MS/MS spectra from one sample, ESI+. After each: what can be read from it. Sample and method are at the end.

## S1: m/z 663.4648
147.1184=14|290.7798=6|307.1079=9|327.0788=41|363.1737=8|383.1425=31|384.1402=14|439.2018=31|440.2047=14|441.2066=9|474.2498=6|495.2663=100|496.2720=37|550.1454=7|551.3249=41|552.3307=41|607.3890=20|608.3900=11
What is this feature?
Likely Tris(2,4-di-tert-butylphenyl)phosphate, CC(C)(C)c1ccc(OP(=O)(Oc2ccc(C(C)(C)C)cc2C(C)(C)C)Oc2ccc(C(C)(C)C)cc2C(C)(C)C)c(C(C)(C)C)c1 (C42H63O4P, [M+H]+). Estimated probability 0.79. RT = 6.4 min.
Fragment ions: 383.1425 C22H24O4P+; 439.2018 C26H32O4P+; 495.2663 C30H40O4P+; 551.3249 C34H48O4P+; 607.3890 C38H56O4P+ (loss of C4H8)
Ranked candidates for C42H63O4P [M+H]+: Tris(2,4-di-tert-butylphenyl)phosphate, CC(C)(C)c1ccc(OP(=O)(Oc2ccc(C(C)(C)C)cc2C(C)(C)C)Oc2ccc(C(C)(C)C)cc2C(C)(C)C)c(C(C)(C)C)c1 (0.79); not listed (0.21)

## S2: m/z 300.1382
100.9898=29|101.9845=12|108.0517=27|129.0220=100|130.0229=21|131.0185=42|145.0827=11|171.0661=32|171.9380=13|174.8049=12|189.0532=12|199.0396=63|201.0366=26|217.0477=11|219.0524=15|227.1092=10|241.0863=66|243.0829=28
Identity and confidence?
Tentative composition C19H19NNaO+. This ion alone may not settle the call. Estimated probability 0.52. RT = 3.5 min

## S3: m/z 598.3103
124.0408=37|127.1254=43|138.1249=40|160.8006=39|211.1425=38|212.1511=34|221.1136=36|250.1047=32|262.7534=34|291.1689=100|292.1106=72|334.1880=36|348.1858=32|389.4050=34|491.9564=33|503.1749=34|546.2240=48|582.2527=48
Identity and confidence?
Tentatively CCC1(NC(=O)C2CC3c4cccc5[nH]cc(c45)CC3N(C)C2)OC2(O)C3CCCN3C(=O)C(Cc3ccccc3)N2C1=O or a related isomer (C34H39N5O5, [M+H]+). A better scan would help confirm this. Estimated probability 0.65. RT = 4.0 min.
Fragment ions: 124.0408 C6H6NO2+; 211.1425 C11H19N2O2+; 212.1511 C9H18N5O+; 221.1136 C8H17N2O5+; 250.1047 C13H16NO4+; 291.1689 C16H23N2O3+
Ranked candidates for C34H39N5O5 [M+H]+: CCC1(NC(=O)C2CC3c4cccc5[nH]cc(c45)CC3N(C)C2)OC2(O)C3CCCN3C(=O)C(Cc3ccccc3)N2C1=O (0.65); not listed (0.35)

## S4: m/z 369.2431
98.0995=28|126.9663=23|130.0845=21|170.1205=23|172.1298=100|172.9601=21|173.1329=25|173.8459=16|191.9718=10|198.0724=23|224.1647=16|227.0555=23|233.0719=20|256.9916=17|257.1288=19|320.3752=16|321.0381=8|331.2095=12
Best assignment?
Tentative composition C19H33N2O5+. A better scan would help confirm this. Much of the strong signal is not assigned to this ion. RT = 3.7 min

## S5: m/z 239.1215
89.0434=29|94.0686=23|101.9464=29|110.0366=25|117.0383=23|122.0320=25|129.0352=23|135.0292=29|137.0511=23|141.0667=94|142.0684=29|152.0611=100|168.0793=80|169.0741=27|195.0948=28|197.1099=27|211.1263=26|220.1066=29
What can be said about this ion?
Tentative composition C12H19N2OS+. This ion alone may not settle the call. Much of the strong signal is not assigned to this ion. RT = 3.0 min

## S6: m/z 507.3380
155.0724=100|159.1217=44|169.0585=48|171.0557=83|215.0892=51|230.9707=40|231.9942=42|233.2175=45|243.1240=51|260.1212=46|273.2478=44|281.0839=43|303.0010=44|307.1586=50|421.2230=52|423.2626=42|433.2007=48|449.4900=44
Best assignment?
Tentative composition C29H47O7+. A better scan would help confirm this. RT = 6.2 min

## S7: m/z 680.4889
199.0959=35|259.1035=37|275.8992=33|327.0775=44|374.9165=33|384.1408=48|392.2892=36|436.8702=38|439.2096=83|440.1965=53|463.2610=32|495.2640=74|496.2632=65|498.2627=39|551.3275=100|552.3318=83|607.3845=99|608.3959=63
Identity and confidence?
Tentative composition C42H67NO4P+. This ion alone may not settle the call. RT = 6.2 min

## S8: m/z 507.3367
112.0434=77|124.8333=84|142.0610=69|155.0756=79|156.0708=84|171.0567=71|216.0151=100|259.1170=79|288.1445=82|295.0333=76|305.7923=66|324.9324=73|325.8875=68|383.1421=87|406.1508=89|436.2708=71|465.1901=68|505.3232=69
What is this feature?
Tentative composition C29H47O7+. A better scan would help confirm this. RT = 6.2 min

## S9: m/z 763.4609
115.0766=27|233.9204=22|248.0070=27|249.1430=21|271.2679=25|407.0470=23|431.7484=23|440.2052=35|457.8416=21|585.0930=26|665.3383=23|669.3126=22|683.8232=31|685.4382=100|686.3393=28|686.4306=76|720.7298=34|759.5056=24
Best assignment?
Tentative composition C42H67O12+. Much of the strong signal is not assigned to this ion. RT = 7.1 min

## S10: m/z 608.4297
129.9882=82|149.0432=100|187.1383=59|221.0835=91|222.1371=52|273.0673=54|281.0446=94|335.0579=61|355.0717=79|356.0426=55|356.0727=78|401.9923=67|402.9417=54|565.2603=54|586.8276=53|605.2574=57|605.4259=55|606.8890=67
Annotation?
Reads as siloxane background ion. A better scan would help confirm this. Estimated probability 0.90. RT = 8.6 min

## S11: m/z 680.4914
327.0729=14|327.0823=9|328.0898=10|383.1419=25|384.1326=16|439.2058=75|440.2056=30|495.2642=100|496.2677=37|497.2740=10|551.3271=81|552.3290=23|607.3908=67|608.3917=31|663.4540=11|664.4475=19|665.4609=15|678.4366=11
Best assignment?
Tentative composition C42H67NO4P+. Estimated probability 0.63. RT = 7.0 min.
Fragment ions: 383.1419 C22H24O4P+; 384.1326 C21H23NO4P+; 439.2058 C26H32O4P+; 495.2642 C30H40O4P+; 551.3271 C34H48O4P+; 607.3908 C38H56O4P+ (loss of C4H11N); 663.4540 C42H64O4P+ (loss of NH3); 664.4475 C41H63NO4P+ (loss of CH4)

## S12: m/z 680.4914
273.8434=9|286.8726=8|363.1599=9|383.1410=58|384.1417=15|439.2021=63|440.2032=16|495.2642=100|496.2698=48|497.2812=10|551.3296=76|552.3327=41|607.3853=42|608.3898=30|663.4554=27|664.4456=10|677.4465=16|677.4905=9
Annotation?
Tentative composition C42H67NO4P+. Estimated probability 0.63. RT = 6.9 min.
Fragment ions: 383.1410 C22H24O4P+; 439.2021 C26H32O4P+; 495.2642 C30H40O4P+; 497.2812 C30H42O4P+; 551.3296 C34H48O4P+; 607.3853 C38H56O4P+ (loss of C4H11N); 608.3898 C37H55NO4P+ (loss of C5H12); 663.4554 C42H64O4P+ (loss of NH3); 664.4456 C41H63NO4P+ (loss of CH4)

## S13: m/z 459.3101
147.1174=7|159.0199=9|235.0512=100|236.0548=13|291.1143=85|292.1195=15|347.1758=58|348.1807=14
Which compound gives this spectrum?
Tentative composition C28H44O3P+. Likely class: Benzene and substituted derivatives. Estimated probability 0.66. RT = 8.1 min.
Fragment ions: 147.1174 C11H15+; 159.0199 C6H8O3P+; 291.1143 C16H20O3P+; 347.1758 C20H28O3P+
Ranked candidates for C28H43O3P [M+H]+: bis(2,4-ditert-butylphenyl) hydrogen phosphite, CC(C)(C)c1ccc(OP(O)Oc2ccc(C(C)(C)C)cc2C(C)(C)C)c(C(C)(C)C)c1 (0.30); bis(2,6-ditert-butylphenyl) hydrogen phosphite, CC(C)(C)c1cccc(C(C)(C)C)c1OP(O)Oc1c(C(C)(C)C)cccc1C(C)(C)C (0.06); bis(3,4-ditert-butylphenyl) hydrogen phosphite, CC(C)(C)c1ccc(OP(O)Oc2ccc(C(C)(C)C)c(C(C)(C)C)c2)cc1C(C)(C)C (0.04); bis(4-tert-butylphenyl) 2-ethylhexyl phosphite, CCCCC(CC)COP(Oc1ccc(C(C)(C)C)cc1)Oc1ccc(C(C)(C)C)cc1 (0.03); not listed (0.57)

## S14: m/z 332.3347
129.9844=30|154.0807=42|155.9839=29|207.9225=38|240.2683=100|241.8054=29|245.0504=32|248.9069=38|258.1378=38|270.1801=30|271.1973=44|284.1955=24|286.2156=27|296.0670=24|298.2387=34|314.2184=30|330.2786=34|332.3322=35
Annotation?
Tentative composition C23H42N+. A better scan would help confirm this. Much of the strong signal is not assigned to this ion. RT = 5.9 min

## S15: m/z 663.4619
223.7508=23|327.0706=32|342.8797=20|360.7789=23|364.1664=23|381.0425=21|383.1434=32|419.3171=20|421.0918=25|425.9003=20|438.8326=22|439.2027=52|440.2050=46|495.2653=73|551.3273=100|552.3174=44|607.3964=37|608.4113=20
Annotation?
Tentative composition C42H64O4P+. A better scan would help confirm this. RT = 5.7 min

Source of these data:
Acquired on: maXis
Dose: 10 µM
Extract: methanol
Run type: standard
Study: NIH Pharmacologically Active Library
